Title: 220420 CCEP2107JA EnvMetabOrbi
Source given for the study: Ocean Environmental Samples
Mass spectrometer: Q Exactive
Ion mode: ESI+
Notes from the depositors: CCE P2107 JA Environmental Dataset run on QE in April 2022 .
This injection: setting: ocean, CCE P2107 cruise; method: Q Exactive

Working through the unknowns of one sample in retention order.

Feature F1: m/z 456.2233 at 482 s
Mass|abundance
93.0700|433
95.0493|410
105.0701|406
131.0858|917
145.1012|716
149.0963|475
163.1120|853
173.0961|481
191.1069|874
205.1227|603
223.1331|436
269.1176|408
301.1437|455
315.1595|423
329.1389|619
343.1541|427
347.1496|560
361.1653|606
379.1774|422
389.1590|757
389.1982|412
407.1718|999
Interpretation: C22H34NO9+; most likely C22H30O9 as [M+NH4]+. No structure assigned. Confidence 0.98.
Annotated peaks: 93.0700 C7H9+ | 95.0493 C6H7O+ | 105.0701 C8H9+ | 131.0858 C10H11+ | 145.1012 C11H13+ | 149.0963 C10H13O+ | 163.1120 C11H15O+ | 173.0961 C12H13O+ | 191.1069 C12H15O2+ | 205.1227 C13H17O2+ | 223.1331 C13H19O3+ | 315.1595 C19H23O4+ | 329.1389 C19H21O5+ | 343.1541 C20H23O5+ | 347.1496 C19H23O6+ | 361.1653 C20H25O6+ (C2H9NO3 lost) | 389.1590 C21H25O7+ (CH9NO2 lost)

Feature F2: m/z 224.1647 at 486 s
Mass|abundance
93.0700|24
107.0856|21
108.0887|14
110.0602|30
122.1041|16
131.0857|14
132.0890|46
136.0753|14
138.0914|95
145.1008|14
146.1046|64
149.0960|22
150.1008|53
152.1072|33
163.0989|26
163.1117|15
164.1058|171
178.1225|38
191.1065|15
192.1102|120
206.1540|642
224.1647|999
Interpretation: C13H22NO2+; most likely C13H21NO2 as [M+H]+. No structure assigned. Confidence 0.84.
Annotated peaks: 110.0602 C6H8NO+ | 138.0914 C8H12NO+ (C5H10O lost) | 152.1072 C9H14NO+ (C4H8O lost) | 178.1225 C11H16NO+ (C2H6O lost) | 206.1540 C13H20NO+ (H2O lost) | 224.1647 precursor

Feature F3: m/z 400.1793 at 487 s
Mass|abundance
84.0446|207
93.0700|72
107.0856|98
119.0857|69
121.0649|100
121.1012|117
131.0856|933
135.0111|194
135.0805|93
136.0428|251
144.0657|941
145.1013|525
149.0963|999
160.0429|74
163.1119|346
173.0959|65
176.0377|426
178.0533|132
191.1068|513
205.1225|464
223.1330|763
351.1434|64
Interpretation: C19H30NO6S+; most likely C19H29NO6S as [M+H]+. No structure assigned. Confidence 0.85.
Annotated peaks: 84.0446 C4H6NO+ | 93.0700 C7H9+ | 107.0856 C8H11+ | 119.0857 C9H11+ | 121.0649 C8H9O+ | 121.1012 C9H13+ | 131.0856 C10H11+ | 135.0111 C4H7O3S+ | 135.0805 C9H11O+ | 136.0428 C4H10NO2S+ | 144.0657 C6H10NO3+ | 145.1013 C11H13+ | 149.0963 C10H13O+ | 160.0429 C6H10NO2S+ | 163.1119 C11H15O+ | 173.0959 C12H13O+ | 176.0377 C6H10NO3S+ | 178.0533 C6H12NO3S+ | 191.1068 C12H15O2+ | 205.1225 C13H17O2+ | 223.1330 C13H19O3+

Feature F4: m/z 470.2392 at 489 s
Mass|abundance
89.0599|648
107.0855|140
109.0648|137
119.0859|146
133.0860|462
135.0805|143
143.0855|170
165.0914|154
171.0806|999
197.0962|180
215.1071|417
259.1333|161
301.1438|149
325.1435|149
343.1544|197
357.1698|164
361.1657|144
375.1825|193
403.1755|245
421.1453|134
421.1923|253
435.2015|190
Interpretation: Best ion formula, uncertain: C23H36NO9+. Confidence 0.55.
Annotated peaks: 89.0599 C4H9O2+ | 107.0855 C8H11+ | 109.0648 C7H9O+ | 119.0859 C9H11+ | 133.0860 C6H13O3+ | 135.0805 C9H11O+ | 143.0855 C11H11+ | 165.0914 C10H13O2+ | 171.0806 C12H11O+ | 197.0962 C14H13O+ | 215.1071 C14H15O2+ | 259.1333 C16H19O3+ | 325.1435 C20H21O4+ | 343.1544 C20H23O5+ | 357.1698 C21H25O5+ | 361.1657 C20H25O6+ | 403.1755 C22H27O7+ (CH9NO2 lost) | 435.2015 C23H31O8+ (H2O + NH3 lost)

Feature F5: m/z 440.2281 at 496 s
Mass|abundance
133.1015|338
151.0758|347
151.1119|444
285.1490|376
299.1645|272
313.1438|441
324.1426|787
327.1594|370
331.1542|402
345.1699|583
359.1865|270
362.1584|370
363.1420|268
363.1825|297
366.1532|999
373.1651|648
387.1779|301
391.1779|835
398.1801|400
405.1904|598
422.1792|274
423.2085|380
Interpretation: C22H34NO8+; most likely C22H30O8 as [M+NH4]+. No structure assigned. Confidence 0.95.
Annotated peaks: 133.1015 C10H13+ | 151.0758 C9H11O2+ | 151.1119 C10H15O+ | 299.1645 C19H23O3+ | 313.1438 C19H21O4+ | 327.1594 C20H23O4+ | 331.1542 C19H23O5+ | 345.1699 C20H25O5+ (C2H9NO3 lost) | 359.1865 C21H27O5+ (CH7NO3 lost) | 373.1651 C21H25O6+ (CH9NO2 lost) | 405.1904 C22H29O7+ (H2O + NH3 lost)

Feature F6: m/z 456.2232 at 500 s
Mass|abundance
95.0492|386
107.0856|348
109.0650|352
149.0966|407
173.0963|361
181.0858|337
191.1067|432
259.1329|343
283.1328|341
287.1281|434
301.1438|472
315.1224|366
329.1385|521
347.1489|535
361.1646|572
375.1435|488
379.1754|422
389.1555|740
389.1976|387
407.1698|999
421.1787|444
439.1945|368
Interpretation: Best ion formula, uncertain: C22H34NO9+. Confidence 0.81.
Annotated peaks: 95.0492 C6H7O+ | 107.0856 C8H11+ | 109.0650 C7H9O+ | 149.0966 C10H13O+ | 173.0963 C12H13O+ | 181.0858 C10H13O3+ | 191.1067 C12H15O2+ | 259.1329 C16H19O3+ | 329.1385 C19H21O5+ | 347.1489 C19H23O6+ | 361.1646 C20H25O6+ (C2H9NO3 lost) | 375.1435 C20H23O7+ (C2H11NO2 lost) | 379.1754 C20H27O7+ (C2H7NO2 lost) | 407.1698 C21H27O8+ (CH7NO lost)

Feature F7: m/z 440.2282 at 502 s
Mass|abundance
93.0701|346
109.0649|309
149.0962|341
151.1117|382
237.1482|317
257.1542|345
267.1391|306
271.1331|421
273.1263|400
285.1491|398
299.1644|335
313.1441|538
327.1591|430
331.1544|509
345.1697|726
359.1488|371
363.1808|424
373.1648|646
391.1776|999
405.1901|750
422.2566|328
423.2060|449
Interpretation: C22H34NO8+; most likely C22H30O8 as [M+NH4]+. No structure assigned. Confidence 0.96.
Annotated peaks: 93.0701 C7H9+ | 109.0649 C7H9O+ | 149.0962 C10H13O+ | 151.1117 C10H15O+ | 237.1482 C14H21O3+ | 257.1542 C17H21O2+ | 299.1644 C19H23O3+ | 313.1441 C19H21O4+ | 327.1591 C20H23O4+ | 331.1544 C19H23O5+ | 345.1697 C20H25O5+ (C2H9NO3 lost) | 359.1488 C20H23O6+ (C2H11NO2 lost) | 363.1808 C20H27O6+ (C2H7NO2 lost) | 373.1648 C21H25O6+ (CH9NO2 lost) | 405.1901 C22H29O7+ (H2O + NH3 lost)

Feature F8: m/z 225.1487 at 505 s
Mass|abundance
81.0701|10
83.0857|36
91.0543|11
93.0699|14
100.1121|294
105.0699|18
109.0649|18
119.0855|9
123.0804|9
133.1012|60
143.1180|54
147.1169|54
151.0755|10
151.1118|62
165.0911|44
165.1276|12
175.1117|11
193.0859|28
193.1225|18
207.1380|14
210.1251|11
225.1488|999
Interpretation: C13H21O3+; most likely C13H20O3 as [M+H]+. No structure assigned.
